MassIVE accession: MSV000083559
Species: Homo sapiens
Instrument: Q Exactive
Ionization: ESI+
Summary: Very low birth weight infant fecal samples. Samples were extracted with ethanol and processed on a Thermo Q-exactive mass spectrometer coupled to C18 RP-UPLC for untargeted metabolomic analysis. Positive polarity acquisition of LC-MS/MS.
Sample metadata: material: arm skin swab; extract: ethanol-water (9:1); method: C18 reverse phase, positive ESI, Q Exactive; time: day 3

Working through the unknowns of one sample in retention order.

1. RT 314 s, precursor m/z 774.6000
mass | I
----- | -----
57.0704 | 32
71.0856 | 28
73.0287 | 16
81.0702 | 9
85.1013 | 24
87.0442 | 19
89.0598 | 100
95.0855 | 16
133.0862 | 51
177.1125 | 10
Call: Small ions: 133.0862 C6H13O3+, 95.0855 C7H11+, 89.0598 C4H9O2+, 87.0442 C4H7O2+, 85.1013 C6H13+, 81.0702 C6H9+, 73.0287 C3H5O2+, 71.0856 C5H11+, 57.0704 C4H9+. Often a marker: 133.0862 (polyethylene glycol unit), 89.0598 (polyethylene glycol unit); isomers are possible. Formula: undetermined. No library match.

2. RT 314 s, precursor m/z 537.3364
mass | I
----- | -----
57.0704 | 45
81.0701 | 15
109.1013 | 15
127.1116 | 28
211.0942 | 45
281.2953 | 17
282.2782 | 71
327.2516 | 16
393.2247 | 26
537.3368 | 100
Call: Tentative composition C28H50NaO8+. Another ion of the same compound would help confirm this. Estimated probability 0.69.
Peaks: 57.0704 = C4H9+ | 81.0701 = C6H9+ | 109.1013 = C8H13+ | 127.1116 = C8H15O+ | 211.0942 = C9H16NaO4+ | 393.2247 = C20H34NaO6+ loss of C8H16O2 | 537.3368 = precursor

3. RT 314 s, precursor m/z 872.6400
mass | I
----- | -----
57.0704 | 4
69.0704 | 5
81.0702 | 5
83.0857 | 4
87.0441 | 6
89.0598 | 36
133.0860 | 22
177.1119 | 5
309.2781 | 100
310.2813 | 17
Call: Small ions: 133.0860 C6H13O3+, 89.0598 C4H9O2+, 87.0441 C4H7O2+, 69.0704 C5H9+. Often a marker: 133.0860 (polyethylene glycol unit), 89.0598 (polyethylene glycol unit); isomers are possible. Formula: undetermined. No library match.

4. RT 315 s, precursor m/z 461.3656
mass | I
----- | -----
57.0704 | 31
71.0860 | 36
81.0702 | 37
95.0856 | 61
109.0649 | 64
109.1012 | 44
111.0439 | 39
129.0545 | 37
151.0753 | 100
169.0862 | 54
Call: Ranked ion formulas (unconfirmed): C26H53O4S+, score 0.78. If right, neutral C26H52O4S, [M+H]+. If C26H53O4S+: main product ions: 169.0862 C9H13O3+, 151.0753 C9H11O2+, 129.0545 C6H9O3+, 111.0439 C6H7O2+, 109.1012 C8H13+, 109.0649 C7H9O+, 95.0856 C7H11+, 81.0702 C6H9+, 71.0860 C5H11+, 57.0704 C4H9+. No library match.

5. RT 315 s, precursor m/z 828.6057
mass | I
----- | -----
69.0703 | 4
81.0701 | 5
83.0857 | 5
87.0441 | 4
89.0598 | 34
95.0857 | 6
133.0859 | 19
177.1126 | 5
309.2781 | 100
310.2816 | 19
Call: Tentatively CCCCCCCCC=CCCCCCCCC(=O)OCCOCCOCCOCCOCCOCCOCCOCCOCCOCCOCCOCCO or a related isomer (C42H82O14, [M+NH4]+). Estimated probability 0.69.
Peaks: 69.0703 = C5H9+ | 81.0701 = C6H9+ | 83.0857 = C6H11+ | 89.0598 = C4H9O2+ | 95.0857 = C7H11+ | 133.0859 = C6H13O3+ | 177.1126 = C8H17O4+ | 309.2781 = C20H37O2+
Possible structures for C42H82O14 [M+NH4]+ (probability): CCCCCCCCC=CCCCCCCCC(=O)OCCOCCOCCOCCOCCOCCOCCOCCOCCOCCOCCOCCO: 69% | none of these: 31%

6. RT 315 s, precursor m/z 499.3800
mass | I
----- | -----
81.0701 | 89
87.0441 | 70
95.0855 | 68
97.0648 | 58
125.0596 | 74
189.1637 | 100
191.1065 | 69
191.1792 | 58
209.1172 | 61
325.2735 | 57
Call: Tentative composition C32H51O4+. This scan alone may not settle the call. Estimated probability 0.74.
Peaks: 81.0701 = C6H9+ | 87.0441 = C4H7O2+ | 95.0855 = C7H11+ | 97.0648 = C6H9O+ | 125.0596 = C7H9O2+ | 189.1637 = C14H21+ | 191.1065 = C12H15O2+ | 191.1792 = C14H23+ | 209.1172 = C12H17O3+ | 325.2735 = C20H37O3+ loss of C12H14O

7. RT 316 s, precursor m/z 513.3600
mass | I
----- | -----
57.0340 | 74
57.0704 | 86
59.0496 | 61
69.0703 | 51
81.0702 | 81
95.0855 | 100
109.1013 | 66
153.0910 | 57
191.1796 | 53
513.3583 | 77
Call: Tentative composition C32H49O5+. Another ion of the same compound would help confirm this. Estimated probability 0.71.
Peaks: 57.0340 = C3H5O+ | 57.0704 = C4H9+ | 59.0496 = C3H7O+ | 69.0703 = C5H9+ | 81.0702 = C6H9+ | 95.0855 = C7H11+ | 109.1013 = C8H13+ | 153.0910 = C9H13O2+ | 191.1796 = C14H23+ | 513.3583 = precursor

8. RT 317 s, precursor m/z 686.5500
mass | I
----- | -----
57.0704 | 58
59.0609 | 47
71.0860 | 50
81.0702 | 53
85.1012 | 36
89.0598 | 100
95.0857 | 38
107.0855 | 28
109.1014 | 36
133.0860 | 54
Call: Small ions: 133.0860 C6H13O3+, 109.1014 C8H13+, 107.0855 C8H11+, 95.0857 C7H11+, 89.0598 C4H9O2+, 85.1012 C6H13+, 81.0702 C6H9+, 71.0860 C5H11+, 59.0609 C2H7N2+, 57.0704 C4H9+. Often a marker: 133.0860 (polyethylene glycol unit), 89.0598 (polyethylene glycol unit); isomers are possible. Formula: undetermined. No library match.

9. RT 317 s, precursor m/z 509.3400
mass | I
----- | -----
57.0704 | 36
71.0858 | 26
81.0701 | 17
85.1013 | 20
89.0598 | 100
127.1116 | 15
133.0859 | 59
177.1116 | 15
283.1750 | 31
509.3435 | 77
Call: Small ions: 89.0598 C4H9O2+, 85.1013 C6H13+, 81.0701 C6H9+, 71.0858 C5H11+, 57.0704 C4H9+. Often a marker: 89.0598 (polyethylene glycol unit); isomers are possible. Formula: undetermined. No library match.

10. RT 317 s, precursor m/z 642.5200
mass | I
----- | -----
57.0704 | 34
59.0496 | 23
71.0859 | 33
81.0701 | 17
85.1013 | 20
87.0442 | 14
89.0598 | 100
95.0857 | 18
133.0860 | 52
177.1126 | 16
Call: Small ions: 133.0860 C6H13O3+, 95.0857 C7H11+, 89.0598 C4H9O2+, 87.0442 C4H7O2+, 85.1013 C6H13+, 81.0701 C6H9+, 71.0859 C5H11+, 59.0496 C3H7O+, 57.0704 C4H9+. Often a marker: 133.0860 (polyethylene glycol unit), 89.0598 (polyethylene glycol unit); isomers are possible. Formula: undetermined. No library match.

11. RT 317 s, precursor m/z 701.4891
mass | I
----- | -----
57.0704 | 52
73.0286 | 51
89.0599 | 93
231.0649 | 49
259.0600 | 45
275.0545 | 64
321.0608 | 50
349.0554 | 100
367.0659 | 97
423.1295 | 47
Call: Small ions: 89.0599 C4H9O2+, 73.0286 C3H5O2+, 57.0704 C4H9+. Often a marker: 89.0599 (polyethylene glycol unit); isomers are possible. Formula: undetermined. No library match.

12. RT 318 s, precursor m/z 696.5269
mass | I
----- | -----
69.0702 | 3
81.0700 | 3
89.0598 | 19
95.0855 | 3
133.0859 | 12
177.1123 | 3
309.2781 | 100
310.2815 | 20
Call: Tentatively CCCCCCCCC=CCCCCCCCC(=O)OCCOCCOCCOCCOCCOCCOCCOCCOCCO or a related isomer (C36H70O11, [M+NH4]+). Likely class: Fatty Acyls. Estimated probability 0.65.
Peaks: 89.0598 = C4H9O2+ | 133.0859 = C6H13O3+ | 309.2781 = C20H37O2+
Possible structures for C36H70O11 [M+NH4]+ (probability): CCCCCCCCC=CCCCCCCCC(=O)OCCOCCOCCOCCOCCOCCOCCOCCOCCO: 65% | none of these: 35%

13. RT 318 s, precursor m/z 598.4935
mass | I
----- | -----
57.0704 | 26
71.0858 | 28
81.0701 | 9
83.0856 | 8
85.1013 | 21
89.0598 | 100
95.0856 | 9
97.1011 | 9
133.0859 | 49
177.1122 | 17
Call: Small ions: 133.0859 C6H13O3+, 97.1011 C7H13+, 95.0856 C7H11+, 89.0598 C4H9O2+, 85.1013 C6H13+, 83.0856 C6H11+, 81.0701 C6H9+, 71.0858 C5H11+, 57.0704 C4H9+. Often a marker: 133.0859 (polyethylene glycol unit), 89.0598 (polyethylene glycol unit); isomers are possible. Formula: undetermined. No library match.

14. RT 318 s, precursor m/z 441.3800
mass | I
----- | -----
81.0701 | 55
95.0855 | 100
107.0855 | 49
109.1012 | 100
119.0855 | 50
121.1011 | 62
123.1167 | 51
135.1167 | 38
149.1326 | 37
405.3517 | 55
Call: Small ions: 149.1326 C11H17+, 135.1167 C10H15+, 123.1167 C9H15+, 119.0855 C9H11+, 109.1012 C8H13+, 107.0855 C8H11+, 95.0855 C7H11+, 81.0701 C6H9+. Ranked ion formulas (unconfirmed): C24H49N4O3+, score 0.27. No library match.

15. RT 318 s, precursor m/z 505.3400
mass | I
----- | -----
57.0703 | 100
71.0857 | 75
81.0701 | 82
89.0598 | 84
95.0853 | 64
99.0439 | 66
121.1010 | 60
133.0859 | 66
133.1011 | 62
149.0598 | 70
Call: Small ions: 133.1011 C10H13+, 95.0853 C7H11+, 89.0598 C4H9O2+, 81.0701 C6H9+, 71.0857 C5H11+, 57.0703 C4H9+. Often a marker: 89.0598 (polyethylene glycol unit); isomers are possible. Formula: undetermined. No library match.

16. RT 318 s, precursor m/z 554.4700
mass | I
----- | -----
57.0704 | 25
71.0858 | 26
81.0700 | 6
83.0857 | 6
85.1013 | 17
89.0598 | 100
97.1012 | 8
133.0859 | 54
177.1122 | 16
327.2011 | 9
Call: Small ions: 133.0859 C6H13O3+, 97.1012 C7H13+, 89.0598 C4H9O2+, 85.1013 C6H13+, 83.0857 C6H11+, 81.0700 C6H9+, 71.0858 C5H11+, 57.0704 C4H9+. Often a marker: 133.0859 (polyethylene glycol unit), 89.0598 (polyethylene glycol unit); isomers are possible. Formula: undetermined. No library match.

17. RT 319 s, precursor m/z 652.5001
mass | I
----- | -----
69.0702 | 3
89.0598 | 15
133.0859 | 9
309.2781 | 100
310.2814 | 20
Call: Tentatively CCCCCCCCC=CCCCCCCCC(=O)OCCOCCOCCOCCOCCOCCOCCOCCO or a related isomer (C34H66O10, [M+NH4]+). Likely class: Fatty Acyls. Estimated probability 0.59.
Peaks: 309.2781 = C20H37O2+
Possible structures for C34H66O10 [M+NH4]+ (probability): CCCCCCCCC=CCCCCCCCC(=O)OCCOCCOCCOCCOCCOCCOCCOCCO: 59% | none of these: 41%

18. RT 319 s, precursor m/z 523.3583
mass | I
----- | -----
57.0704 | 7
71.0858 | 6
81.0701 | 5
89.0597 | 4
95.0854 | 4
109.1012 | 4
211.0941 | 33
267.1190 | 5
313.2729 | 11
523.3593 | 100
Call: Tentative composition C28H52NaO7+.
Peaks: 57.0704 = C4H9+ | 71.0858 = C5H11+ | 81.0701 = C6H9+ | 95.0854 = C7H11+ | 109.1012 = C8H13+ | 211.0941 = C9H16NaO4+ | 267.1190 = C12H20NaO5+ | 313.2729 = C19H37O3+ | 523.3593 = precursor

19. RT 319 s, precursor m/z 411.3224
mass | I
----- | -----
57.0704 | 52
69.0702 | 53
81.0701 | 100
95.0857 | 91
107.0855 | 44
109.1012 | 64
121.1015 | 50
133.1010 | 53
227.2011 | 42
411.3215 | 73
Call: Ranked ion formulas (unconfirmed): C23H43N2O4+, score 0.60. If right, neutral C23H42N2O4, [M+H]+. If C23H43N2O4+: peaks explained: 227.2011 C14H27O2+, 133.1010 C10H13+, 109.1012 C8H13+, 107.0855 C8H11+, 95.0857 C7H11+, 81.0701 C6H9+, 69.0702 C5H9+, 57.0704 C4H9+. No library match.

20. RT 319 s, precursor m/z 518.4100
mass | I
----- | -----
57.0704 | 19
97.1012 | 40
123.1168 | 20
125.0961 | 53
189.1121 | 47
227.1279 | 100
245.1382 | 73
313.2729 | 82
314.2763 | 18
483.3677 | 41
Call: Small ions: 123.1168 C9H15+, 97.1012 C7H13+, 57.0704 C4H9+. Formula: undetermined. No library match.

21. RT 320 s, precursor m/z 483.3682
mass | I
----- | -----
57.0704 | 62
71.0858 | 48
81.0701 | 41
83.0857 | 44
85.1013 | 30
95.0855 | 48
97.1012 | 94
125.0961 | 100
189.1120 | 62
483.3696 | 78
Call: Tentative composition C28H51O6+. May be an in-source fragment. Estimated probability 0.67.
Peaks: 57.0704 = C4H9+ | 71.0858 = C5H11+ | 81.0701 = C6H9+ | 83.0857 = C6H11+ | 85.1013 = C6H13+ | 95.0855 = C7H11+ | 97.1012 = C7H13+ | 189.1120 = C9H17O4+ | 483.3696 = precursor

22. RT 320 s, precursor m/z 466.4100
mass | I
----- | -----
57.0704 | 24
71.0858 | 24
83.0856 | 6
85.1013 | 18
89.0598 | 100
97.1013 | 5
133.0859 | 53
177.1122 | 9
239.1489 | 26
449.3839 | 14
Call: Tentatively CCCCCCCCCCCCCCCOCCOCCOCCOCCOCCO or a related isomer (C25H52O6, [M+NH4]+). Likely class: Organooxygen compounds. Estimated probability 0.56.
Peaks: 57.0704 = C4H9+ | 71.0858 = C5H11+ | 83.0856 = C6H11+ | 85.1013 = C6H13+ | 97.1013 = C7H13+ | 239.1489 = C10H23O6+ | 449.3839 = C25H53O6+ loss of NH3
Possible structures for C25H52O6 [M+NH4]+ (probability): CCCCCCCCCCCCCCCOCCOCCOCCOCCOCCO: 56% | none of these: 44%

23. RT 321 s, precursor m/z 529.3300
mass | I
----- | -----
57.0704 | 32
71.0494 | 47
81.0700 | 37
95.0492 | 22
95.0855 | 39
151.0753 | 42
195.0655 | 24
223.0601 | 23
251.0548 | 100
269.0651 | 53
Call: Small ions: 95.0855 C7H11+, 95.0492 C6H7O+, 81.0700 C6H9+, 71.0494 C4H7O+, 57.0704 C4H9+. Ranked ion formulas (unconfirmed): C28H50O7P+, score 0.22. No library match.

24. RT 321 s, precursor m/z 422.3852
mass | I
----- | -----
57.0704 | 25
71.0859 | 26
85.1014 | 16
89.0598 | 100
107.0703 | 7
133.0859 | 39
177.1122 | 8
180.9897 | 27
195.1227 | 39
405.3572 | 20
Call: Tentatively 2-[2-[2-(2-pentadecoxyethoxy)ethoxy]ethoxy]ethanol, CCCCCCCCCCCCCCCOCCOCCOCCOCCO or a related isomer (C23H48O5, [M+NH4]+). Estimated probability 0.50.
Peaks: 57.0704 = C4H9+ | 71.0859 = C5H11+ | 85.1014 = C6H13+ | 107.0703 = C4H11O3+ | 195.1227 = C8H19O5+ | 405.3572 = C23H49O5+ loss of NH3
Possible structures for C23H48O5 [M+NH4]+ (probability): 2-[2-[2-(2-pentadecoxyethoxy)ethoxy]ethoxy]ethanol, CCCCCCCCCCCCCCCOCCOCCOCCOCCO: 50% | none of these: 50%

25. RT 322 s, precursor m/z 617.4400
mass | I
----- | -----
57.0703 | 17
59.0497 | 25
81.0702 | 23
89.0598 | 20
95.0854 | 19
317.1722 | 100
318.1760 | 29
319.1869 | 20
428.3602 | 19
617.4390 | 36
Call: Small ions: 95.0854 C7H11+, 89.0598 C4H9O2+, 81.0702 C6H9+, 59.0497 C3H7O+, 57.0703 C4H9+. Often a marker: 89.0598 (polyethylene glycol unit); isomers are possible. Formula: undetermined. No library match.

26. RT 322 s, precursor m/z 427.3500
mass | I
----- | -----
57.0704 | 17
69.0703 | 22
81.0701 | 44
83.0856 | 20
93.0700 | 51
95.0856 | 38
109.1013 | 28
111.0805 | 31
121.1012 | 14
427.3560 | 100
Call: Small ions: 111.0805 C7H11O+, 109.1013 C8H13+, 95.0856 C7H11+, 93.0700 C7H9+, 83.0856 C6H11+, 81.0701 C6H9+, 69.0703 C5H9+, 57.0704 C4H9+. Formula: undetermined. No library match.

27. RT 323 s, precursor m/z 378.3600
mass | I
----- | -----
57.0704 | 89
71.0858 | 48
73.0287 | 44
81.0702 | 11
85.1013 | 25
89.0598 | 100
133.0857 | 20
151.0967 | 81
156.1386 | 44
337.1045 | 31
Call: Tentative composition C21H48NO4+. This scan alone may not settle the call. Estimated probability 0.72.
Peaks: 57.0704 = C4H9+ | 71.0858 = C5H11+ | 73.0287 = C3H5O2+ | 81.0702 = C6H9+ | 85.1013 = C6H13+ | 151.0967 = C6H15O4+ | 156.1386 = C9H18NO+

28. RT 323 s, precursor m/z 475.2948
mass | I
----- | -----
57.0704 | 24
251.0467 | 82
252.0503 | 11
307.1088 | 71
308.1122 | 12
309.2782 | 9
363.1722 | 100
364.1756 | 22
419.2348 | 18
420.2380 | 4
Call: C28H44O4P+; most likely C28H43O4P as [M+H]+. No structure assigned. Likely class: Organic phosphoric acids and derivatives. Estimated probability 0.89.
Peaks: 57.0704 = C4H9+ | 251.0467 = C12H12O4P+ | 307.1088 = C16H20O4P+ loss of C12H24 | 363.1722 = C20H28O4P+ loss of C8H16 | 419.2348 = C24H36O4P+ loss of C4H8
Possible structures for C28H43O4P [M+H]+ (probability): bis(2,4-ditert-butylphenyl) hydrogen phosphate, CC(C)(C)c1ccc(OP(=O)(O)Oc2ccc(C(C)(C)C)cc2C(C)(C)C)c(C(C)(C)C)c1: 30% | bis(2,6-ditert-butylphenyl) hydrogen phosphate, CC(C)(C)c1cccc(C(C)(C)C)c1OP(=O)(O)Oc1c(C(C)(C)C)cccc1C(C)(C)C: 7% | CC(C)(C)CC(C)(C)c1ccc(OP(=O)(O)Oc2ccc(C(C)(C)CC(C)(C)C)cc2)cc1: 4% | bis(3,5-ditert-butylphenyl) hydrogen phosphate, CC(C)(C)c1cc(OP(=O)(O)Oc2cc(C(C)(C)C)cc(C(C)(C)C)c2)cc(C(C)(C)C)c1: 3% | none of these: 56%

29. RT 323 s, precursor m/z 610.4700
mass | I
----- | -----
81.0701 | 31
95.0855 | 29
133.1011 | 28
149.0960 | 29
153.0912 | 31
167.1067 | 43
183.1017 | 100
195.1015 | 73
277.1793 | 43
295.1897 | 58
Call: Tentative composition C35H64NO7+. Estimated probability 0.54.
Peaks: 81.0701 = C6H9+ | 95.0855 = C7H11+ | 133.1011 = C10H13+ | 149.0960 = C10H13O+ | 153.0912 = C9H13O2+ | 167.1067 = C10H15O2+ | 183.1017 = C10H15O3+ | 195.1015 = C11H15O3+ | 277.1793 = C17H25O3+ | 295.1897 = C17H27O4+
Possible structures for C35H60O7 [M+NH4]+ (probability): CCCCCCCCCCCCC(O)C1CCC(C(O)CCCCC(=O)CC2CCCC(CC3=CC(C)OC3=O)O2)O1: 20% | CCCCCCCCC(O)C1CCC(C2CCC(C(O)CCCCC(=O)CCCCCCCC3=CC(C)OC3=O)O2)O1: 5% | none of these: 75%

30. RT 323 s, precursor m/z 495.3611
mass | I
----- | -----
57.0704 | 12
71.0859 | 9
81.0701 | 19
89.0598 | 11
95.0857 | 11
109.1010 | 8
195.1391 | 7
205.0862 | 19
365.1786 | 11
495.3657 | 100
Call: Small ions: 109.1010 C8H13+, 95.0857 C7H11+, 89.0598 C4H9O2+, 81.0701 C6H9+, 71.0859 C5H11+, 57.0704 C4H9+. Often a marker: 89.0598 (polyethylene glycol unit); isomers are possible. Formula: undetermined. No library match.

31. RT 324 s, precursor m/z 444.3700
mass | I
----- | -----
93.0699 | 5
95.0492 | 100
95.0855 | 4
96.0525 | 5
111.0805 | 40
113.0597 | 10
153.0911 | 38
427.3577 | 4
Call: Tentative composition C25H50NO5+. Estimated probability 0.69.
Peaks: 93.0699 = C7H9+ | 95.0492 = C6H7O+ | 111.0805 = C7H11O+ | 113.0597 = C6H9O2+ | 153.0911 = C9H13O2+

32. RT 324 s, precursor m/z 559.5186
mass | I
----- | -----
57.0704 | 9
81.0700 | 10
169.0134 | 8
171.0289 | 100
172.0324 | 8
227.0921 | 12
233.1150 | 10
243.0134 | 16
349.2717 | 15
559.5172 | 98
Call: Tentative composition C34H68N2NaO2+. Another ion of the same compound would help confirm this.

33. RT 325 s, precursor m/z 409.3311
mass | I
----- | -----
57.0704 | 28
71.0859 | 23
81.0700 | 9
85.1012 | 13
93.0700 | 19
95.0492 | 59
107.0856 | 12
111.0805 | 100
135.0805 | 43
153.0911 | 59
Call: C25H45O4+; most likely C25H44O4 as [M+H]+. No structure assigned. Estimated probability 0.71.
Peaks: 57.0704 = C4H9+ | 71.0859 = C5H11+ | 81.0700 = C6H9+ | 85.1012 = C6H13+ | 93.0700 = C7H9+ | 95.0492 = C6H7O+ | 107.0856 = C8H11+ | 111.0805 = C7H11O+ | 135.0805 = C9H11O+ | 153.0911 = C9H13O2+

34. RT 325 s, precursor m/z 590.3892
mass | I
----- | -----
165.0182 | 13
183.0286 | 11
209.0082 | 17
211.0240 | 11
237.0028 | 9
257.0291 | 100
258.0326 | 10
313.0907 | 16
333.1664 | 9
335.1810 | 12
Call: Formula: undetermined. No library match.
